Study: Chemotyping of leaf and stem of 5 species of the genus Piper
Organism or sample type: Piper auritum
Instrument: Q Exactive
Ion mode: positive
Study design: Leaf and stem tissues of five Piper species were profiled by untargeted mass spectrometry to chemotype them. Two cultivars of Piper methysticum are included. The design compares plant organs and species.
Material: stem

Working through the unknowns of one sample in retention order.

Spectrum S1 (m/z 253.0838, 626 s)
Large [over 30%]: [101.060 [C5H9O2+], 102.064]
Medium [5 to 30%]: [253.083 [C14H14NaO3+ precursor], 59.050 [C3H7O+]]
Small [up to 5%]: [236.157]
[M+Na]+ of C14H14O3; best candidate, uncertain: Kawain, COC1=CC(=O)OC(C=Cc2ccccc2)C1. Class: Kavalactones. Another ion of the same compound would help confirm this. Estimated probability 0.52.

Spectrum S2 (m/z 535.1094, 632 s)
Large [over 30%]: [329.066 [C17H13O7+], 535.109 [C24H23O14+ precursor], 311.055 [C17H11O6+], 299.055 [C16H11O6+]]
Medium [5 to 30%]: [353.066 [C19H13O7+], 517.098 [C24H21O13+ (loss of H2O)], 395.076 [C21H15O8+], 455.097 [C23H19O10+ (loss of CH4O4)], 413.087 [C21H17O9+], 473.108 [C23H21O11+ (loss of CH2O3)], 377.066 [C21H13O7+], 359.076 [C18H15O8+], 287.055 [C15H11O6+]]
Small [up to 5%]: [499.086, 367.082 [C20H15O7+], 339.086 [C19H15O6+], 341.066, 491.119, 431.097, 103.039, 85.029, 327.050]
[M+H]+ of C24H22O14; a weak lead is O=C(O)CC(=O)OC1C(c2c(O)cc(O)c3c(=O)cc(-c4ccc(O)c(O)c4)oc23)OC(CO)C(O)C1O or something close to it. Class: Flavonoids. Estimated probability 0.51.
Ranked candidates for C24H22O14 [M+H]+: O=C(O)CC(=O)OC1C(c2c(O)cc(O)c3c(=O)cc(-c4ccc(O)c(O)c4)oc23)OC(CO)C(O)C1O 0.35 | O=C(O)CC(=O)OCC1OC(c2c(O)cc3oc(-c4ccc(O)c(O)c4)cc(=O)c3c2O)C(O)C(O)C1O 0.10 | O=C(O)CC(=O)OC1C(c2c(O)cc3oc(-c4ccc(O)c(O)c4)cc(=O)c3c2O)OC(CO)C(O)C1O (in silico) 0.03 | not listed 0.52

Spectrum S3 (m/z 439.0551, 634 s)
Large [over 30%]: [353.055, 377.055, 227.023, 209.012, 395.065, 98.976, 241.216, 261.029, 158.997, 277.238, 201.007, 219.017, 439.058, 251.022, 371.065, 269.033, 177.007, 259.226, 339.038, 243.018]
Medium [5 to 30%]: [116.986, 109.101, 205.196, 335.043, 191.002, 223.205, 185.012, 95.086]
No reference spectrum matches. No formula scored well. Mass differences fit CO2 to 395.065, C3H2O3 to 353.055. By mass alone: 109.101 C8H13+.

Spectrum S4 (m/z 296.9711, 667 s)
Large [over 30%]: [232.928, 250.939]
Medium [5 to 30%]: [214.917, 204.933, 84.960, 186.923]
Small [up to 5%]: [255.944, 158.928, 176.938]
Likely inorganic or metal-containing ion. Estimated probability 0.80.

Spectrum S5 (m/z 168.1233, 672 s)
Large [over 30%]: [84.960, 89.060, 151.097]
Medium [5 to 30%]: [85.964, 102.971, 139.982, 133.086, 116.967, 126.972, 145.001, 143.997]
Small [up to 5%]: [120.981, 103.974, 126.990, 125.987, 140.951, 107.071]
C6H18NO4+; most likely C6H14O4 as [M+NH4]+. No structure assigned.

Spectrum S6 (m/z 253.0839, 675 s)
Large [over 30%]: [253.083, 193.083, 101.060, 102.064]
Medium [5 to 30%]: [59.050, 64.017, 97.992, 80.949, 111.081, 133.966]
Ion formula probably C14H14NaO3+.

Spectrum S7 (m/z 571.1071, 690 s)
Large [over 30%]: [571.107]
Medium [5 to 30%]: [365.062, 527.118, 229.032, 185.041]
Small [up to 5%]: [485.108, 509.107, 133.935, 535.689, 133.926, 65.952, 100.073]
Ion formula probably C25H24NaO14+.

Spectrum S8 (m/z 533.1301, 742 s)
Large [over 30%]: [327.087 [C18H15O6+], 297.076 [C17H13O5+]]
Medium [5 to 30%]: [533.129 [C25H25O13+ precursor], 393.097 [C22H17O7+], 351.086 [C20H15O6+], 285.076 [C16H13O5+], 471.129 [C24H23O10+ (loss of CH2O3)], 209.045 [C10H9O5+], 489.140 [C24H25O11+ (loss of CO2)]]
Small [up to 5%]: [515.119 [C25H23O12+ (loss of H2O)], 313.071, 429.119]
[M+H]+ of C25H24O13; a weak lead is COc1ccc(-c2cc(=O)c3c(O)c(C4OC(COC(=O)CC(=O)O)C(O)C(O)C4O)c(O)cc3o2)cc1 or something close to it. Estimated probability 0.52.
